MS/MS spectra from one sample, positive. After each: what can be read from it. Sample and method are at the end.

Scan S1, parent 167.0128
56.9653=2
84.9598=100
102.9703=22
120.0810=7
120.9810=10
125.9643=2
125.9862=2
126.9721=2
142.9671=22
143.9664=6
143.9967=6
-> Reads as calcium adduct ion (CaC5H7N2O2+). Eluted at 268 s.

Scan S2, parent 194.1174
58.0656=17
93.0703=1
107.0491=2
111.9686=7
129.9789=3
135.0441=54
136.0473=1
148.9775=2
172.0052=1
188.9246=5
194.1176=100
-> Tentatively (4-carboxyphenyl)methyl-trimethylazanium, C[N+](C)(C)Cc1ccc(C(=O)O)cc1 (C11H16NO2, [M]+). Eluted at 269 s.
Candidates for C11H16NO2 [M]+, with the chance of each: (4-carboxyphenyl)methyl-trimethylazanium, C[N+](C)(C)Cc1ccc(C(=O)O)cc1, p=57%; (3-carboxyphenyl)methyl-trimethylazanium, C[N+](C)(C)Cc1cccc(C(=O)O)c1, p=6%; other, p=37%
Peak assignments: 58.0656 = C3H8N+ loss of C8H8O2; 135.0441 = C8H7O2+ loss of C3H9N; 194.1176 = C11H16NO2+ (precursor)

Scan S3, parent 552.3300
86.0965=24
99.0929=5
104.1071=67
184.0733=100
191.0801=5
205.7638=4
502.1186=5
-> A weak lead: LPC 18:2;O2, C26H50NO9P, [M+H]+. Eluted at 270 s.
Peak assignments: 86.0965 = C5H12N+; 104.1071 = C5H14NO+; 184.0733 = C5H15NO4P+

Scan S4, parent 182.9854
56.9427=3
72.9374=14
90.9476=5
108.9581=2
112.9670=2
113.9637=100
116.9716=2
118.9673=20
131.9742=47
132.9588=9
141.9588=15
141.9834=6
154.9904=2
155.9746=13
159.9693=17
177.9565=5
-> Likely inorganic or metal-containing ion. Eluted at 272 s.

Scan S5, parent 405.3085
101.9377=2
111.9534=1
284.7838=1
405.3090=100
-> Composition C22H42N2NaO3+; not identified further. This ion alone may not settle the call. Eluted at 273 s.

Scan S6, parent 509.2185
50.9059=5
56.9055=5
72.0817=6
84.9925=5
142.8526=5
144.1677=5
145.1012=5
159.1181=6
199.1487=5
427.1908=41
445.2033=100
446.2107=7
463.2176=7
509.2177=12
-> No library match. Tentative formulas, best first: C29H33O8+, score 0.31. Mass differences fit CH2O2 + H2O to 445.2033. Low-mass fragments fit 145.1012 C11H13+. Eluted at 278 s.

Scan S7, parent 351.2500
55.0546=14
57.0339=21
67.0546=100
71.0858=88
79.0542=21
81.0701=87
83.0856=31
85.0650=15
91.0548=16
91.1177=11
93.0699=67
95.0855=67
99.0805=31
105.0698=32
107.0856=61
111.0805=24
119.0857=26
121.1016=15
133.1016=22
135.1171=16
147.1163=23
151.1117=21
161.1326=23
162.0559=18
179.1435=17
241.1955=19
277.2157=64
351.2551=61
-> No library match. No confident formula. Low-mass fragments fit 147.1163 C11H15+, 135.1171 C10H15+, 133.1016 C10H13+, 121.1016 C9H13+, 119.0857 C9H11+, 111.0805 C7H11O+, 107.0856 C8H11+, 105.0698 C8H9+, 99.0805 C6H11O+, 95.0855 C7H11+, 93.0699 C7H9+, 91.0548 C7H7+, 85.0650 C5H9O+, 83.0856 C6H11+, 81.0701 C6H9+, 79.0542 C6H7+, 71.0858 C5H11+, 67.0546 C5H7+, 57.0339 C3H5O+, 55.0546 C4H7+. Possible markers: 91.0548 (benzyl or tropylium). Eluted at 280 s.

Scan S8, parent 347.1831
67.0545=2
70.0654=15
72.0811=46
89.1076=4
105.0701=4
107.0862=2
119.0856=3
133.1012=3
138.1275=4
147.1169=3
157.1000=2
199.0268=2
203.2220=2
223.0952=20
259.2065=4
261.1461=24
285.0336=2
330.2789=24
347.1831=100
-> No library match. No confident formula. Low-mass fragments fit 147.1169 C11H15+, 138.1275 C9H16N+, 133.1012 C10H13+, 119.0856 C9H11+, 105.0701 C8H9+, 89.1076 C4H13N2+, 72.0811 C4H10N+, 70.0654 C4H8N+. Possible markers: 70.0654 (proline immonium). Eluted at 292 s.

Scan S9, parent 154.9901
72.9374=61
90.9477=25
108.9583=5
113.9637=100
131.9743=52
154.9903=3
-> Likely inorganic or metal-containing ion. Eluted at 293 s.

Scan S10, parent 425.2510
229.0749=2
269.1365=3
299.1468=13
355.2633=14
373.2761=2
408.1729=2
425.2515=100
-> Best ion formula, uncertain: C21H38NaO7+. A better scan would help confirm this. Eluted at 293 s.

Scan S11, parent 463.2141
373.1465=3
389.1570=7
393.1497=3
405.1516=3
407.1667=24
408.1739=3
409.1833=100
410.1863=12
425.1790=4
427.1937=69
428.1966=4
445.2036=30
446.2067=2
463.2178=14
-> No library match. Tentative formulas, best first: C26H28FN4O3+, score 0.27. Mass differences fit H2O to 445.2036, 2 H2O to 427.1937, 3 H2O to 409.1833. Eluted at 294 s.

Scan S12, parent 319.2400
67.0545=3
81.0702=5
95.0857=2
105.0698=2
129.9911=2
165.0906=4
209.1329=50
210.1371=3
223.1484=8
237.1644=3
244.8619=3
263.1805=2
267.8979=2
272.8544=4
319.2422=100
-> Best ion formula, uncertain: C24H31+. Eluted at 294 s.
Peak assignments: 67.0545 = C5H7+; 81.0702 = C6H9+; 95.0857 = C7H11+; 105.0698 = C8H9+; 209.1329 = C16H17+ loss of C8H14; 223.1484 = C17H19+ loss of C7H12; 237.1644 = C18H21+ loss of C6H10; 263.1805 = C20H23+ loss of C4H8; 319.2422 = C24H31+ (precursor)

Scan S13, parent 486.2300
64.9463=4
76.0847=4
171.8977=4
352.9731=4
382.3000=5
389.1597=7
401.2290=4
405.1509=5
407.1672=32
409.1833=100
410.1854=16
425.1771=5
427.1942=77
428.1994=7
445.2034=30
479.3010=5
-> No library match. Tentative formulas, best first: C18H36N3O12+, score 0.19. Eluted at 294 s.

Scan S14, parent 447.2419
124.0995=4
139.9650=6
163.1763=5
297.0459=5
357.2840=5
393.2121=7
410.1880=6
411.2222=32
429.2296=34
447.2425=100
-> Best ion formula, uncertain: C28H32FN2O2+. A better scan would help confirm this. Eluted at 295 s.

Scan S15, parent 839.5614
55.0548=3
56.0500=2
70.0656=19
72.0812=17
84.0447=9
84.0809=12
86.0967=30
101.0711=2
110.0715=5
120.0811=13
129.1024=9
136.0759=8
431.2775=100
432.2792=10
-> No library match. No confident formula. Low-mass fragments fit 136.0759 C8H10NO+, 129.1024 C6H13N2O+, 120.0811 C8H10N+, 110.0715 C5H8N3+, 86.0967 C5H12N+, 84.0809 C5H10N+, 84.0447 C4H6NO+, 72.0812 C4H10N+, 70.0656 C4H8N+. Possible markers: 86.0967 (leucine or isoleucine immonium), 70.0656 (proline immonium). Eluted at 295 s.

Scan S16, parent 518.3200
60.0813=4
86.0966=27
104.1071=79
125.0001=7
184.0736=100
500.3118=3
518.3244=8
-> Best ion formula, uncertain: C24H50NNaO7P+. This ion alone may not settle the call. Eluted at 296 s.
Peak assignments: 86.0966 = C5H12N+; 104.1071 = C5H14NO+; 518.3244 = C24H50NNaO7P+ (precursor)

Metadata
Species: Mus musculus
Mass spectrometer: Q Exactive
Preparation in this study: Tissue extracted with methanol-water (1:1), sulfadimethoxine internal standard; reverse phase C18 LC-MS/MS on Q Exactive, positive electrospray.
Run details: method: reverse phase C18, positive ESI, Q Exactive; material: stomach; extract: methanol-water (1:1)
Study: ABX 3D Mouse Plates 1-16
